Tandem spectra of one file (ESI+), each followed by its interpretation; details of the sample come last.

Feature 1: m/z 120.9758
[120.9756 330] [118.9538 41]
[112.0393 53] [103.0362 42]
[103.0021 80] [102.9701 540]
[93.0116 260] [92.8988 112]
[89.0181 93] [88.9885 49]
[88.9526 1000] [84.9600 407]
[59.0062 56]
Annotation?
Reads as inorganic or metal-containing ion. tR 444 s.

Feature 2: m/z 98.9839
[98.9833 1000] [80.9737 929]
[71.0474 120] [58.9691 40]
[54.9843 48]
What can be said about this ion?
Reads as inorganic or metal-containing ion. tR 448 s.

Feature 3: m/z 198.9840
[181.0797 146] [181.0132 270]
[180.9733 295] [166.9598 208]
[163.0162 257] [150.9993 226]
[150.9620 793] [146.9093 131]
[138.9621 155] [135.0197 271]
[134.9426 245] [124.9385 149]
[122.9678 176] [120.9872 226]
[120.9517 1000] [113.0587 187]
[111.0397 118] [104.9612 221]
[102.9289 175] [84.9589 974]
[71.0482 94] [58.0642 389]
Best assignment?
Precursor loses H2O to 180.9733, C2H4O2 to 138.9621. tR 449 s.

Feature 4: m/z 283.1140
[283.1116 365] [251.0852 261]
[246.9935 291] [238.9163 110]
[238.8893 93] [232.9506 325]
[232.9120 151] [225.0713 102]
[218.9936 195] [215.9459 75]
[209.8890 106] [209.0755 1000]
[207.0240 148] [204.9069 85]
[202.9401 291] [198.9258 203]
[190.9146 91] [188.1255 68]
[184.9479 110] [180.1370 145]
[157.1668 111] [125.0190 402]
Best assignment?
Best ion formula, uncertain: C12H20NaO6+. A better scan would help confirm this. Much of the strong signal is not assigned to this ion. tR 451 s.

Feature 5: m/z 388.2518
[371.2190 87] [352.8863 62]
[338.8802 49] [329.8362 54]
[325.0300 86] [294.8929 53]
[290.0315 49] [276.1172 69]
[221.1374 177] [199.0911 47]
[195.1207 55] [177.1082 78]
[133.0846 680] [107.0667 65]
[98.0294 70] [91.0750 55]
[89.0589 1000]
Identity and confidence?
[M+NH4]+ of C16H34O9, probably Octaethylene glycol, OCCOCCOCCOCCOCCOCCOCCOCCO. Likely class: Organooxygen compounds. A better scan would help confirm this. tR 451 s.
Possible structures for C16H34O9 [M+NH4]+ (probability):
  Octaethylene glycol, OCCOCCOCCOCCOCCOCCOCCOCCO (85%)
  none of these (15%)
Annotated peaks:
  89.0589 C4H9O2+
  91.0750 C4H11O2+
  133.0846 C6H13O3+

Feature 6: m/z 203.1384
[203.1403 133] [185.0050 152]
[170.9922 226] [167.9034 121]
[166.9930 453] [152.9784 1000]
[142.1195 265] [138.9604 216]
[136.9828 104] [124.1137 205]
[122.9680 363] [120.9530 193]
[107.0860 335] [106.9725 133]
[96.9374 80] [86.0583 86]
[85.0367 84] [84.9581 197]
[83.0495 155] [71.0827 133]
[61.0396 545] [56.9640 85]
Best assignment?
Best ion formula, uncertain: C9H19N2O3+. Much of the strong signal is not assigned to this ion. tR 452 s.

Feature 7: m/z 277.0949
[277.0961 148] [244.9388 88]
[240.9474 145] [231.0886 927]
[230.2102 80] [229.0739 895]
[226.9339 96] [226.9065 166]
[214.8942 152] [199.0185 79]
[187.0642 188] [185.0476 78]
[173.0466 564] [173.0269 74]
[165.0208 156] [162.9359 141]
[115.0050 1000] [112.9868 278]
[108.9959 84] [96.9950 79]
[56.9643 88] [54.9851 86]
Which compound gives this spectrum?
Likely calcium adduct ion: CaC10H21O6+. tR 455 s.

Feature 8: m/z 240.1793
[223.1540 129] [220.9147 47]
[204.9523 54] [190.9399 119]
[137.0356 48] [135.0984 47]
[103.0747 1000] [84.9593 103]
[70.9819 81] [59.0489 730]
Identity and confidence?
C10H22O5, seen as [M+NH4]+; assigned to Tetraglyme, COCCOCCOCCOCCOC. Likely class: Organooxygen compounds. A better scan would help confirm this. tR 463 s.
Possible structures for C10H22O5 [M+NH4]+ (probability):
  Tetraglyme, COCCOCCOCCOCCOC (92%)
  none of these (8%)
Annotated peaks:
  59.0489 C3H7O+
  103.0747 C5H11O2+
  223.1540 C10H23O5+

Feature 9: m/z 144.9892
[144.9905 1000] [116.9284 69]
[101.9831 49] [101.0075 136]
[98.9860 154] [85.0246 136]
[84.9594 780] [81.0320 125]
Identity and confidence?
Reads as inorganic or metal-containing ion. tR 463 s.

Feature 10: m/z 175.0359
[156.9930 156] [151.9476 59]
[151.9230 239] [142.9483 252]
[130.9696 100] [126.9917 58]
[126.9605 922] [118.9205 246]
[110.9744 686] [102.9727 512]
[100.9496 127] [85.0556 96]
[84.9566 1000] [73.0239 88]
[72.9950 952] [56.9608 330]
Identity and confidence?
Reads as inorganic or metal-containing ion. tR 463 s.

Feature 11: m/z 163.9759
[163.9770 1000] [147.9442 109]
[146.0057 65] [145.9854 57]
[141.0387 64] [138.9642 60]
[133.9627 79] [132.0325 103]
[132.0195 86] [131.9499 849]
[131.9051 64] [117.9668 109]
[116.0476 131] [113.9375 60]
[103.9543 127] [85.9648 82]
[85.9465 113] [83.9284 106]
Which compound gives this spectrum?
Reads as inorganic or metal-containing ion. tR 464 s.

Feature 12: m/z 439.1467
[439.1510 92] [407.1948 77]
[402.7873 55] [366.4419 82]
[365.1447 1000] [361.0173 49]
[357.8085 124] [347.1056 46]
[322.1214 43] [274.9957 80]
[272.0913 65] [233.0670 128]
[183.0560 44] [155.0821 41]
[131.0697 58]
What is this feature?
Best ion formula, uncertain: C21H24N2NaO7+. tR 472 s.
Annotated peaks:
  131.0697 C6H11O3+
  233.0670 C13H10N2NaO+
  272.0913 C15H14NO4+
  365.1447 C19H22N2NaO4+

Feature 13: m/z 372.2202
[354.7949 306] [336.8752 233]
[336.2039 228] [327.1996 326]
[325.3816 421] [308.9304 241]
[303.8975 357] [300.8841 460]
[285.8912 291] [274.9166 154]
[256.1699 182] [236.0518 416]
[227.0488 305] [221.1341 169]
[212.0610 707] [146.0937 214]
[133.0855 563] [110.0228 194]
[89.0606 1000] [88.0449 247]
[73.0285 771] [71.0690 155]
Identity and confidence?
Best ion formula, uncertain: C15H34NO9+. A better scan would help confirm this. Much of the strong signal is not assigned to this ion. tR 473 s.

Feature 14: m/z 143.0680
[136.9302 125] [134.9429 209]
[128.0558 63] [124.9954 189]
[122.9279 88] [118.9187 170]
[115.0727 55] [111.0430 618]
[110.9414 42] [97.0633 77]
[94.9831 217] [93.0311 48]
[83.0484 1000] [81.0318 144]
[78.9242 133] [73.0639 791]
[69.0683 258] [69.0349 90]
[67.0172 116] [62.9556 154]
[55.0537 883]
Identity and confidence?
Precursor loses C2H2O3 to 69.0683. tR 474 s.

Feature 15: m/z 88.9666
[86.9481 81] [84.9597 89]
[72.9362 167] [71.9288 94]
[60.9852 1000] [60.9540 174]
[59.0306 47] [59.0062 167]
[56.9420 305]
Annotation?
Reads as inorganic or metal-containing ion. tR 474 s.

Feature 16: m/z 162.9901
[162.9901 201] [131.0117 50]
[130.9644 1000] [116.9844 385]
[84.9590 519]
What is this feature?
Reads as inorganic or metal-containing ion. tR 475 s.

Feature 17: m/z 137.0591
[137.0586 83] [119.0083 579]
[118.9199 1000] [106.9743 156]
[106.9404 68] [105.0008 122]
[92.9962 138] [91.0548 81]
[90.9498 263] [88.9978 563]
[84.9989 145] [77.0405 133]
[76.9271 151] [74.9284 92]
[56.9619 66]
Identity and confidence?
Best ion formula, uncertain: C8H9O2+. Much of the strong signal is not assigned to this ion. tR 476 s.

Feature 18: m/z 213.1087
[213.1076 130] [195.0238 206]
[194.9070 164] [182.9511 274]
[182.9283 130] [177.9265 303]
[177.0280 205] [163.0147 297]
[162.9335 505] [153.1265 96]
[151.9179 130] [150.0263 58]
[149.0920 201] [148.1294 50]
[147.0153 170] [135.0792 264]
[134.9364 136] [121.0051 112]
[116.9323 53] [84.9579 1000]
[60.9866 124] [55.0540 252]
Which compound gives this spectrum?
Precursor loses CH2O2 + H2O to 149.0920. tR 477 s.

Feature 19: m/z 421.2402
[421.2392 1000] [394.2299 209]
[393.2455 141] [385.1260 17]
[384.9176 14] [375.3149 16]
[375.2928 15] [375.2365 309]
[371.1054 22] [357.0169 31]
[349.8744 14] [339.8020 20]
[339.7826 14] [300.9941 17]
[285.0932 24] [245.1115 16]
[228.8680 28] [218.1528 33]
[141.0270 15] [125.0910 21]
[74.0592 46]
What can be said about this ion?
Precursor loses HCN to 394.2299, CO to 393.2455. tR 480 s.

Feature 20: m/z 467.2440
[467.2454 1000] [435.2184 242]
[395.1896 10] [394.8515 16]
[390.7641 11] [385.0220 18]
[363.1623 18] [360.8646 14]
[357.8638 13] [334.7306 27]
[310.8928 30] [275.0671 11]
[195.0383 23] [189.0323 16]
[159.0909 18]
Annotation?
Best ion formula, uncertain: C19H40NaO11+. Another ion of the same compound would help confirm this. tR 485 s.
Annotated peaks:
  435.2184 C18H36NaO10+
  467.2454 precursor

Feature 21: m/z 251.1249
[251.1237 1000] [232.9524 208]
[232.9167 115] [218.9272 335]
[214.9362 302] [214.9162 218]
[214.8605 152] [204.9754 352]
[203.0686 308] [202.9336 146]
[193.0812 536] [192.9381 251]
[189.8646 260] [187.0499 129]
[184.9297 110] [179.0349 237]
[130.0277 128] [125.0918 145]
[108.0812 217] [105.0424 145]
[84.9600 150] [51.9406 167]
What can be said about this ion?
Best ion formula, uncertain: C12H20NaO4+. A better scan would help confirm this. Much of the strong signal is not assigned to this ion. tR 486 s.

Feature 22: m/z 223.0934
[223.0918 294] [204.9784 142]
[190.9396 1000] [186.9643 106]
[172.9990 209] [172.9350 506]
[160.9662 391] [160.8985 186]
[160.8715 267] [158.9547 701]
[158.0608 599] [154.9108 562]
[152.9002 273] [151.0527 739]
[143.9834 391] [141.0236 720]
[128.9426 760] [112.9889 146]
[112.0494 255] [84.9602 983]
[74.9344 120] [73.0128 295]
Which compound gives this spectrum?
Unknown. tR 489 s.

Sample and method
Sample origin: Mus musculus
MS platform: 6545 Q-TOF LC/MS
Latitude and longitude as deposited: 40.00 N, 83.02 W
Extract: chloroform-methanol-water (1:3:1)
Treatment: sham (no EV treatment)
Health: ARDS model
Material: bronchoalveolar lavage fluid
Title: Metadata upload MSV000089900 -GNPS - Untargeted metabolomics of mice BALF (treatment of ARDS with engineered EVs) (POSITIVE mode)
